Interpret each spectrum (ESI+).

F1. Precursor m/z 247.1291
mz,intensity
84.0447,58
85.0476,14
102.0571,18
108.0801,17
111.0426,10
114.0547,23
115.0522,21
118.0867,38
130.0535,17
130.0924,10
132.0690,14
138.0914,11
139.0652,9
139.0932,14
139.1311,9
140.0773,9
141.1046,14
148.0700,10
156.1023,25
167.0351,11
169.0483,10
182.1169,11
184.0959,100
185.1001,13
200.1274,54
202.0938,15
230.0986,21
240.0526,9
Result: Ion C10H19N2O5+, likely [M+H]+ of C10H18N2O5; structure open. Likely class: Carboxylic acids and derivatives. (p = 0.77). Observed at 0.4 min.
Assigned peaks: 84.0447: C4H6NO+; 108.0801: C7H10N+; 114.0547: C5H8NO2+; 118.0867: C5H12NO2+; 138.0914: C8H12NO+; 156.1023: C8H14NO2+ loss of C2H5NO3; 169.0483: C8H9O4+ loss of C2H10N2O; 184.0959: C9H14NO3+ loss of CH5NO2
Candidates for C10H18N2O5 [M+H]+, with the chance of each: gamma-glutamylvaline, CC(C)C(NC(=O)CCC(N)C(=O)O)C(=O)O: 0.39; 2-amino-5-[[(1S)-1-carboxybutyl]amino]-5-oxopentanoic acid, CCCC(NC(=O)CCC(N)C(=O)O)C(=O)O: 0.18; not listed: 0.43

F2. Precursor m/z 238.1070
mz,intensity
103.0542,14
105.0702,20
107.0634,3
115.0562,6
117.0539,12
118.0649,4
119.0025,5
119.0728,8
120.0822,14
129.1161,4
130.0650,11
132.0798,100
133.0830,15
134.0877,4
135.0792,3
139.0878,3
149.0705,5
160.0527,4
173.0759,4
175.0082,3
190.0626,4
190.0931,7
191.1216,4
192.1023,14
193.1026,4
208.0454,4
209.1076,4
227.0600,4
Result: Tentatively 2-[(2-methoxyacetyl)amino]-3-phenylpropanoic acid, COCC(=O)NC(Cc1ccccc1)C(=O)O or a related isomer (C12H15NO4, [M+H]+). Likely class: Carboxylic acids and derivatives. (p = 0.51). Observed at 0.9 min.
Assigned peaks: 103.0542: C8H7+; 105.0702: C8H9+; 117.0539: C5H9O3+; 118.0649: C8H8N+; 130.0650: C9H8N+; 132.0798: C9H10N+; 192.1023: C11H14NO2+ loss of CH2O2
Candidates for C12H15NO4 [M+H]+, with the chance of each: 2-[(2-methoxyacetyl)amino]-3-phenylpropanoic acid, COCC(=O)NC(Cc1ccccc1)C(=O)O: 0.34; N-lactoyl-phenylalanine, CC(O)C(=O)NC(Cc1ccccc1)C(=O)O: 0.05; not listed: 0.61

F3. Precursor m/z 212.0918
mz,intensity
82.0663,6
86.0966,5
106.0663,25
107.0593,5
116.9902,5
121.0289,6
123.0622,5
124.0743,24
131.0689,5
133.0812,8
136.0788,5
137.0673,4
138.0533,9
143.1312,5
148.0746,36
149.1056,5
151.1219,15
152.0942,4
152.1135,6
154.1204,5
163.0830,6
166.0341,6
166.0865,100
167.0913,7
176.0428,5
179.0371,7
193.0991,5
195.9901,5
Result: Ion C10H14NO4+, likely [M+H]+ of C10H13NO4; structure open. (p = 0.79). Observed at 1.0 min.
Assigned peaks: 121.0289: C7H5O2+ loss of C3H9NO2; 148.0746: C9H10NO+ loss of CH2O2 + H2O; 166.0865: C9H12NO2+ loss of CH2O2

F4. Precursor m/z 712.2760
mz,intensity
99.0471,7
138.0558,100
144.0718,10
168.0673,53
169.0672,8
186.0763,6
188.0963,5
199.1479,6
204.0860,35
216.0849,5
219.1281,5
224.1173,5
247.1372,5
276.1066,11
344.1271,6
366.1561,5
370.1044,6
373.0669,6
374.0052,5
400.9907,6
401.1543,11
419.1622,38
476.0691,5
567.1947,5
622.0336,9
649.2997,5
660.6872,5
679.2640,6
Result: Tentative composition C28H46N3O18+. Likely class: Organooxygen compounds. (p = 0.54). Observed at 1.0 min.
Assigned peaks: 168.0673: C11H8N2+•; 186.0763: C8H12NO4+; 199.1479: C15H19+; 204.0860: C8H14NO5+; 224.1173: C14H14N3+; 276.1066: C11H18NO7+; 344.1271: C22H18NO3+; 373.0669: C17H13N2O8+; 401.1543: C17H25N2O9+
Candidates for C28H42N2O18 [M+NH4]+, with the chance of each: COCC1OC(OCC2OC(Oc3ccc([N+](=O)[O-])cc3)C(O)C(O)C2O)C(OC2OC(CO)C(O)C(O)C2NC(C)=O)C(O)C1OC: 0.19; not listed: 0.81

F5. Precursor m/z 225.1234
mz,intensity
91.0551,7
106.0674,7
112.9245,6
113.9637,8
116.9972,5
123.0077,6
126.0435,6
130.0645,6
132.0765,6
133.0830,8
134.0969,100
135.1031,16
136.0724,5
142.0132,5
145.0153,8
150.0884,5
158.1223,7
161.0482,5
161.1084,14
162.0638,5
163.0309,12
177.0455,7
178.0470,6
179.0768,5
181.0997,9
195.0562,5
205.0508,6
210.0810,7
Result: Tentative composition C11H17N2O3+. (p = 0.90). Observed at 1.1 min.
Assigned peaks: 130.0645: C9H8N+ loss of C2H9NO3; 134.0969: C9H12N+ loss of C2H5NO3

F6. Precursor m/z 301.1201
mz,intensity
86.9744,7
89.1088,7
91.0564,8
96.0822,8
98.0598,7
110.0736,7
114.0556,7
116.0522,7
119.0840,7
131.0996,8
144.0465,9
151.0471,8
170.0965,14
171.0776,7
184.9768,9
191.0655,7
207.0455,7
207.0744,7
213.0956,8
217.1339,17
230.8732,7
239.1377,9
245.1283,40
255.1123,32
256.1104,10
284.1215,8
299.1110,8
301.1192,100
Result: Tentative composition C16H17N2O4+. This scan alone may not settle the call. Observed at 1.2 min.

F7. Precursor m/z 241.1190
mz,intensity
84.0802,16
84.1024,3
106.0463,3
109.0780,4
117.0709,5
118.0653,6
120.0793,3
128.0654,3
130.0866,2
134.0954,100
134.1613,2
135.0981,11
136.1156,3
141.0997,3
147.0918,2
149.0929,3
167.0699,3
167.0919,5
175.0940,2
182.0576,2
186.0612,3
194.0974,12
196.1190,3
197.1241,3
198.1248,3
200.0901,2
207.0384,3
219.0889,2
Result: Tentative composition C11H17N2O4+. This scan alone may not settle the call. (p = 0.74). Observed at 1.3 min.
Assigned peaks: 84.0802: C5H10N+; 118.0653: C8H8N+; 134.0954: C9H12N+

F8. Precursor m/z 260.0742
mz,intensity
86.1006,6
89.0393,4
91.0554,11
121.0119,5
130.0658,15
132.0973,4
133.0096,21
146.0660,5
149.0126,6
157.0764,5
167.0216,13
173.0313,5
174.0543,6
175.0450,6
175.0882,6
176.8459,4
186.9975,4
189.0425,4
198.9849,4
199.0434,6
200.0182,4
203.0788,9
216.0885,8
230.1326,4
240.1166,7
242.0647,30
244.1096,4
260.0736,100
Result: The ion is C14H14NO2S+. This scan alone may not settle the call. Observed at 1.7 min.

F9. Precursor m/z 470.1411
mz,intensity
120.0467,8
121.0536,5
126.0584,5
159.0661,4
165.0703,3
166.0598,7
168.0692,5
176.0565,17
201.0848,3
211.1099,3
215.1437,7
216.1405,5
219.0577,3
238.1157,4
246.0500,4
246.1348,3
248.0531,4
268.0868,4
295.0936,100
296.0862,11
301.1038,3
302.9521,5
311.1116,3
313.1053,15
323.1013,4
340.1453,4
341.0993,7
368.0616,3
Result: Ion C20H20N7O7+, likely [M+H]+ of C20H19N7O7; structure open. Likely class: Carboxylic acids and derivatives. (p = 0.80). Observed at 1.8 min.
Assigned peaks: 159.0661: C8H7N4+; 176.0565: C7H6N5O+; 268.0868: C18H10N3+; 295.0936: C14H11N6O2+; 296.0862: C12H14N3O6+; 341.0993: C15H13N6O4+
Candidates for C20H19N7O7 [M+H]+, with the chance of each: N=c1nc(O)c2nc(CN(C=O)c3ccc(C(=O)NC(CCC(=O)O)C(=O)O)cc3)cnc2[nH]1: 0.30; Nc1nc2ncc(CNc3ccc(C(=O)N(C=O)C(CCC(=O)O)C(=O)O)cc3)nc2c(=O)[nH]1: 0.07; CC(=O)N(C(=O)c1ccc(NCc2cnc3nc(N)[nH]c(=O)c3n2)cc1)C(CC(=O)O)C(=O)O: 0.06; Nc1nc2ncc(CNc3ccc(C(=O)NC(CCC(=O)OC=O)C(=O)O)cc3)nc2c(=O)[nH]1: 0.05; not listed: 0.52

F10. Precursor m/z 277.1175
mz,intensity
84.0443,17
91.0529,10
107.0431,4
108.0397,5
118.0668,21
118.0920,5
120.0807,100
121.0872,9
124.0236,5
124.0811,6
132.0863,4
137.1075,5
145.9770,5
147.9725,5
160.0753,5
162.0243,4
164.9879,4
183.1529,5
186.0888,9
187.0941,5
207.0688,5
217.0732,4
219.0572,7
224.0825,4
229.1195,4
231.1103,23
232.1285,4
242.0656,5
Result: Tentative composition C14H17N2O4+. Likely class: Carboxylic acids and derivatives. (p = 0.66). Observed at 2.1 min.
Assigned peaks: 84.0443: C4H6NO+; 120.0807: C8H10N+; 137.1075: C8H13N2+; 160.0753: C10H10NO+

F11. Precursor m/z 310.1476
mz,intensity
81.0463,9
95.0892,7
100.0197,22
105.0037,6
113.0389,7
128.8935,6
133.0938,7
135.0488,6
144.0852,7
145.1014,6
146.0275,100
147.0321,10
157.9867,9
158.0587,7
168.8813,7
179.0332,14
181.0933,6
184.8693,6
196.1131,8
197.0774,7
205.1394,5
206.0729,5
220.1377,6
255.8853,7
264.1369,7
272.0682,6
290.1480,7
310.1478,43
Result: Low-mass fragments fit 145.1014 C11H13+. Formula: undetermined. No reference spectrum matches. Observed at 2.2 min.

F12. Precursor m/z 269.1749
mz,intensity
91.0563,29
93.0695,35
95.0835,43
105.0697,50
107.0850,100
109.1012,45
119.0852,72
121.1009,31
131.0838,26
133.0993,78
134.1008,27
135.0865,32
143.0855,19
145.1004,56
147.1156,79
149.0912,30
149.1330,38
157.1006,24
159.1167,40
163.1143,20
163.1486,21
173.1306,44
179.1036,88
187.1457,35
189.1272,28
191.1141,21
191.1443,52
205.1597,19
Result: Tentative composition C15H25O4+. This scan alone may not settle the call. (p = 0.78). Observed at 2.5 min.
Assigned peaks: 93.0695: C7H9+; 105.0697: C8H9+; 107.0850: C8H11+; 109.1012: C8H13+; 119.0852: C9H11+; 121.1009: C9H13+; 143.0855: C11H11+; 145.1004: C11H13+; 147.1156: C11H15+; 149.1330: C11H17+; 157.1006: C12H13+; 159.1167: C12H15+; 163.1486: C12H19+; 189.1272: C13H17O+ loss of C2H8O3

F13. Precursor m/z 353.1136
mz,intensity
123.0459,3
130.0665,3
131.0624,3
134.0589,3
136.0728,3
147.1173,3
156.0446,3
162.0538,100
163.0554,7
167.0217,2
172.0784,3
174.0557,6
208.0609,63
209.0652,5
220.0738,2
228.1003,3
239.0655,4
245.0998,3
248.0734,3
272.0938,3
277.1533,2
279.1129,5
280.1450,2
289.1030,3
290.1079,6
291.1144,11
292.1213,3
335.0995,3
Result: Ion C19H17N2O5+, likely [M+H]+ of C19H16N2O5; structure open. This scan alone may not settle the call. (p = 0.73). Observed at 2.7 min.
Assigned peaks: 162.0538: C9H8NO2+; 208.0609: C10H10NO4+; 279.1129: C17H15N2O2+ loss of C2H2O3

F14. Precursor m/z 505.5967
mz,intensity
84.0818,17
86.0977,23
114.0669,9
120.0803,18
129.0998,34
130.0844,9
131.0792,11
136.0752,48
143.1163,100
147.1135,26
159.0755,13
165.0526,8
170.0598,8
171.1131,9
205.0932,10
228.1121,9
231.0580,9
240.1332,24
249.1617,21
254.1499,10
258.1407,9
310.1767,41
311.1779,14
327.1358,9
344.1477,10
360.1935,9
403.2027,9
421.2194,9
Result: Low-mass fragments fit 159.0755 C6H11N2O3+, 120.0803 C8H10N+. Formula: undetermined. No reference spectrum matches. Observed at 3.2 min.

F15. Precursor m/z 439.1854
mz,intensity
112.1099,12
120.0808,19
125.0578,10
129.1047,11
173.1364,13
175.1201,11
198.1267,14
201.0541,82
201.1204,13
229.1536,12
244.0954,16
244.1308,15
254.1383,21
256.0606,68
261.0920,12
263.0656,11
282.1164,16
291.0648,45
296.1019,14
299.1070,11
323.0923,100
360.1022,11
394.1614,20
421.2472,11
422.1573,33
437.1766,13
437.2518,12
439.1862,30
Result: Tentative composition C24H27N2O6+. (p = 0.52). Observed at 3.3 min.
Assigned peaks: 120.0808: C8H10N+; 198.1267: C14H16N+; 201.0541: C12H9O3+; 244.0954: C14H14NO3+; 254.1383: C13H20NO4+; 256.0606: C14H10NO4+; 263.0656: C12H11N2O5+; 291.0648: C18H11O4+; 299.1070: C21H15O2+; 323.0923: C19H15O5+; 422.1573: C24H24NO6+ loss of NH3; 439.1862: C24H27N2O6+ precursor

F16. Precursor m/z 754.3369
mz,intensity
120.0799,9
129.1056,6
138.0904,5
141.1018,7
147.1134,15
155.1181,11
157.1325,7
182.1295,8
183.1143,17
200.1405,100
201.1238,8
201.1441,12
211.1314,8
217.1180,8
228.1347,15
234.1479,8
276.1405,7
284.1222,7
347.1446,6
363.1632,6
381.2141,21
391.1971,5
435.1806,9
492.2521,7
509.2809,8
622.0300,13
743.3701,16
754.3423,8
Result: Low-mass fragments fit 155.1181 C8H15N2O+, 120.0799 C8H10N+. Formula: undetermined. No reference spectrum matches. Observed at 3.4 min.

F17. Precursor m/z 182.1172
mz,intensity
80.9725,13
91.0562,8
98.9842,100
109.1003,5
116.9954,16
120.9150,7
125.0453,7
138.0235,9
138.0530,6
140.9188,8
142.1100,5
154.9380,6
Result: Tentative composition C10H16NO2+. Some main peaks are unassigned, so the spectrum may be mixed. Observed at 3.5 min.

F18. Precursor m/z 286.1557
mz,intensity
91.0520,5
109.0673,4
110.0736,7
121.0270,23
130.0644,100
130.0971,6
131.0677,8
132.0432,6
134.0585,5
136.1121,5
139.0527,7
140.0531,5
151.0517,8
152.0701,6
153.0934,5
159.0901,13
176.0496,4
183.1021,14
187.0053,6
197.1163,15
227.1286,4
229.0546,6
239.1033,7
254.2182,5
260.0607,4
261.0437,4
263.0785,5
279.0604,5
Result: Tentative composition C16H20N3O2+. This scan alone may not settle the call. (p = 0.72). Observed at 3.5 min.
Assigned peaks: 121.0270: C5H3N3O+•; 130.0644: C9H8N+; 130.0971: C5H12N3O+; 132.0432: C8H6NO+; 136.1121: C9H14N+; 152.0701: C8H10NO2+; 197.1163: C9H15N3O2+•

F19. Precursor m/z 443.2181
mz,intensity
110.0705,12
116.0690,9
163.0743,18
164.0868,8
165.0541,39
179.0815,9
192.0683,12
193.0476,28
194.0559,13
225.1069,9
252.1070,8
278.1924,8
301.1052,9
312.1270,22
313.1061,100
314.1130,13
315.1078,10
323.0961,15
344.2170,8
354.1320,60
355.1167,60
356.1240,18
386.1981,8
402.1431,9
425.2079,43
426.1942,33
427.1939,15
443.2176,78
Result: Tentative composition C24H31N2O6+. (p = 0.52). Observed at 3.5 min.
Assigned peaks: 163.0743: C10H11O2+; 165.0541: C9H9O3+; 179.0815: C9H11N2O2+; 192.0683: C13H8N2+•; 225.1069: C7H17N2O6+; 301.1052: C17H17O5+; 313.1061: C18H17O5+; 314.1130: C18H18O5+•; 354.1320: C20H20NO5+ loss of C4H11NO; 355.1167: C20H19O6+ loss of C4H12N2; 356.1240: C20H20O6+•; 425.2079: C24H29N2O5+ loss of H2O; 443.2176: C24H31N2O6+ precursor

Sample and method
Species: Mus musculus
Instrument: impact
Run details: method: C18 RP-UHPLC, Bruker Maxis Impact, positive ESI; material: caecum tissue; health: healthy; extract: methanol-water (1:1)
Project: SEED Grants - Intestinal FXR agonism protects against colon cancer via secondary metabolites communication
